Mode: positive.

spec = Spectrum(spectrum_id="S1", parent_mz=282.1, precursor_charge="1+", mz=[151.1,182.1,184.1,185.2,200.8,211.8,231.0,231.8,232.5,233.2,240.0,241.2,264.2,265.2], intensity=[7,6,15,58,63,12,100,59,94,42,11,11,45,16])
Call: Composition C11H17NNaO6+; not identified further. This ion alone may not settle the call. It comes off at 19.0 min. CE 35.

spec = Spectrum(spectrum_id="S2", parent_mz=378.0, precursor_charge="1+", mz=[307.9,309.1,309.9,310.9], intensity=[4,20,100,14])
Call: Ion formula probably C15H17Cl3N3O2+. The selected precursor is its M+2 isotope peak. It comes off at 16.6 min. CE 35.

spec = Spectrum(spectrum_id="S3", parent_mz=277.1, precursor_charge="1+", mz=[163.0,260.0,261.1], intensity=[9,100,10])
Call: Composition C11H21N2O6+; not identified further. A better scan would help confirm this. It comes off at 19.0 min. CE 35.

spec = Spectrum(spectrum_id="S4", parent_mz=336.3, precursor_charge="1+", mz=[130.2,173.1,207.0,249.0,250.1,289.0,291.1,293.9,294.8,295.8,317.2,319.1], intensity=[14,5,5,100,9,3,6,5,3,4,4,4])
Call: Ion formula probably C18H42NO4+. The call may need more than this one scan. It comes off at 16.8 min. CE 35.

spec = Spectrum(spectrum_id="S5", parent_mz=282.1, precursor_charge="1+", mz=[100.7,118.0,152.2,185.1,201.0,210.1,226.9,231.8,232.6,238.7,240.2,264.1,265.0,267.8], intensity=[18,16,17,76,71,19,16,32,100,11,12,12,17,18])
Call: Ion formula probably C11H17NNaO6+. This ion alone may not settle the call. It comes off at 19.1 min. CE 35.

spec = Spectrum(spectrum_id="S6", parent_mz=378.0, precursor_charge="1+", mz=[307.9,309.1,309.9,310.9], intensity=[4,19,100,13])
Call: Ion formula probably C15H17Cl3N3O2+. The selected precursor is its M+2 isotope peak. It comes off at 16.7 min. CE 35.

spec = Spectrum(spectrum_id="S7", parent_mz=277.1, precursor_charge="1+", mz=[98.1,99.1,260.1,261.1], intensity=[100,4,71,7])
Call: Composition C11H21N2O6+; not identified further. A better scan would help confirm this. It comes off at 19.6 min. CE 35.

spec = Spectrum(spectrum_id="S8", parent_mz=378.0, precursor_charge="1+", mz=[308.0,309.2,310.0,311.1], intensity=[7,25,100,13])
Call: Ion formula probably C15H17Cl3N3O2+. The selected precursor is its M+2 isotope peak. It comes off at 17.8 min. CE 35.

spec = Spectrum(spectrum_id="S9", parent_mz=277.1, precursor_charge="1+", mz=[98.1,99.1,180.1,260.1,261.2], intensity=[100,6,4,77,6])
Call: Composition C11H21N2O6+; not identified further. A better scan would help confirm this. It comes off at 19.7 min. CE 35.

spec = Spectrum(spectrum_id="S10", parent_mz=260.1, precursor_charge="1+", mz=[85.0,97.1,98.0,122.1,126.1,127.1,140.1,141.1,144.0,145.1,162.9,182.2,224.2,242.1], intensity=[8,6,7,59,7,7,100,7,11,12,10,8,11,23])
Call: Composition C11H18NO6+; not identified further. This ion alone may not settle the call. It comes off at 18.9 min. CE 35.

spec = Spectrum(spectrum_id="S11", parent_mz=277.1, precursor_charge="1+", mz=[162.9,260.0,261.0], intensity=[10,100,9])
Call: Composition C11H21N2O6+; not identified further. A better scan would help confirm this. It comes off at 19.2 min. CE 35.

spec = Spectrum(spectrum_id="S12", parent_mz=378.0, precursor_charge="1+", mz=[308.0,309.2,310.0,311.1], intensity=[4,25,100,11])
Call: Ion formula probably C15H17Cl3N3O2+. The selected precursor is its M+2 isotope peak. It comes off at 17.7 min. CE 35.

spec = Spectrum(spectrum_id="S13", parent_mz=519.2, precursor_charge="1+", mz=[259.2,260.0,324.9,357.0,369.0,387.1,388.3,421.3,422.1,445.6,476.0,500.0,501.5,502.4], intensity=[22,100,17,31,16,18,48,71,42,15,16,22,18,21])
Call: Ion formula probably C25H36NaO10+. The call may need more than this one scan. It comes off at 19.3 min. CE 35.

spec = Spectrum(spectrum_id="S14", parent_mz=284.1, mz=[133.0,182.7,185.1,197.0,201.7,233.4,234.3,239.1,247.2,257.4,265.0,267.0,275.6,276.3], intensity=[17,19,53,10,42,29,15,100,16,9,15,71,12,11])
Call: Ion formula probably C11H19NNaO6+. This ion alone may not settle the call. It comes off at 17.9 min. CE 35.

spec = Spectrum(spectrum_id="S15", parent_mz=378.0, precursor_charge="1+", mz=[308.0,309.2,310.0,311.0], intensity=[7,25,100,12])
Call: Ion formula probably C15H17Cl3N3O2+. The selected precursor is its M+2 isotope peak. It comes off at 17.6 min. CE 35.

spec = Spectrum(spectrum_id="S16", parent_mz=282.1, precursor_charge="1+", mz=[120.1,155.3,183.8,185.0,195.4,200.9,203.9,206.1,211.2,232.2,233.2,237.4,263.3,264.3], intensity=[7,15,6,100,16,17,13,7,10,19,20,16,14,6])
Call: Ion formula probably C11H17NNaO6+. This ion alone may not settle the call. It comes off at 19.6 min. CE 35.

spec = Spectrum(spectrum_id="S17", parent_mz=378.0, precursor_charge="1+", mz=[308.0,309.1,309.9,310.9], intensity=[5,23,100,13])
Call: Ion formula probably C15H17Cl3N3O2+. The selected precursor is its M+2 isotope peak. It comes off at 17.1 min. CE 35.

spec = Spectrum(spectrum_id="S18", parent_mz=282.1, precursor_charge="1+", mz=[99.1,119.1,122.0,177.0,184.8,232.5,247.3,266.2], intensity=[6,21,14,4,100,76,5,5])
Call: Ion formula probably C11H17NNaO6+. This ion alone may not settle the call. It comes off at 19.7 min. CE 35.

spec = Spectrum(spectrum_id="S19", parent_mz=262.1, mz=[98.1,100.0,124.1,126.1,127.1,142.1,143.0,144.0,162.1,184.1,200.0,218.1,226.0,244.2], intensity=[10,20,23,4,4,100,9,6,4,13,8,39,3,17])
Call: Ion formula probably C11H20NO6+. The call may need more than this one scan. It comes off at 18.7 min. CE 35.

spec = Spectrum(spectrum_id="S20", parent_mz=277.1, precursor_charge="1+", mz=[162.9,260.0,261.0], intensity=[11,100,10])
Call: Composition C11H21N2O6+; not identified further. A better scan would help confirm this. It comes off at 18.9 min. CE 35.

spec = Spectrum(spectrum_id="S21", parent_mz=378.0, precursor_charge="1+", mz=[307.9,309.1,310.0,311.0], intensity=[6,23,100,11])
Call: Ion formula probably C15H17Cl3N3O2+. The selected precursor is its M+2 isotope peak. It comes off at 16.8 min. CE 35.

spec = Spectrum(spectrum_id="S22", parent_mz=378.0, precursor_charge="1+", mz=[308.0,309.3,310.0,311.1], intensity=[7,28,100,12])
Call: Ion formula probably C15H17Cl3N3O2+. The selected precursor is its M+2 isotope peak. It comes off at 17.4 min. CE 35.

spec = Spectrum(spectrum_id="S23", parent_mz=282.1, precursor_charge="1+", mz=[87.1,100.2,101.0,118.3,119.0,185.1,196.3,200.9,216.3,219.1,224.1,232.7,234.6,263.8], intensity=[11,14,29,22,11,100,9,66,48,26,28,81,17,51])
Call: Composition C11H17NNaO6+; not identified further. This ion alone may not settle the call. It comes off at 19.0 min. CE 35.

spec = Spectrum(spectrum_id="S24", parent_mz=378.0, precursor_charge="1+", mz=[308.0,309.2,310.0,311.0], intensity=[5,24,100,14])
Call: Ion formula probably C15H17Cl3N3O2+. The selected precursor is its M+2 isotope peak. It comes off at 17.0 min. CE 35.

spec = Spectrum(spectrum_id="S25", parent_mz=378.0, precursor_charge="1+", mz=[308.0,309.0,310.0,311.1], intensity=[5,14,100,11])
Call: Ion formula probably C15H17Cl3N3O2+. The selected precursor is its M+2 isotope peak. It comes off at 17.3 min. CE 35.

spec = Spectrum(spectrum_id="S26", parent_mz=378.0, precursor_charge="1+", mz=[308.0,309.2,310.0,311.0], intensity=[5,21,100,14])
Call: Ion formula probably C15H17Cl3N3O2+. The selected precursor is its M+2 isotope peak. It comes off at 16.9 min. CE 35.

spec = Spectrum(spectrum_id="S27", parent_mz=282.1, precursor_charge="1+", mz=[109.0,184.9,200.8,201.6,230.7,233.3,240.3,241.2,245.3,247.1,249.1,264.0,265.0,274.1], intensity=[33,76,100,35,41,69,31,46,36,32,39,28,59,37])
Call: Ion formula probably C11H17NNaO6+. This ion alone may not settle the call. It comes off at 19.5 min. CE 35.

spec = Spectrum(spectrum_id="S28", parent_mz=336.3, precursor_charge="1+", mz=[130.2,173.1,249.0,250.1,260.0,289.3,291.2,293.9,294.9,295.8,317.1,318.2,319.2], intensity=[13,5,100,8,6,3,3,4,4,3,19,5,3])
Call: Ion formula probably C19H38N5+. The call may need more than this one scan. It comes off at 17.0 min. CE 35.

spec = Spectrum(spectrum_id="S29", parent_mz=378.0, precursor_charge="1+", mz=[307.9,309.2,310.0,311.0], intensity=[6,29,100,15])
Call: Ion formula probably C15H17Cl3N3O2+. The selected precursor is its M+2 isotope peak. It comes off at 17.5 min. CE 35.

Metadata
Source given for the study: Lotus japonicus
Acquired on: LTQ-FT (Thermo Fisher Scientific)
Run details: ecotype: B-129; organism: Lotus japonicus; tissue: leaf
Title: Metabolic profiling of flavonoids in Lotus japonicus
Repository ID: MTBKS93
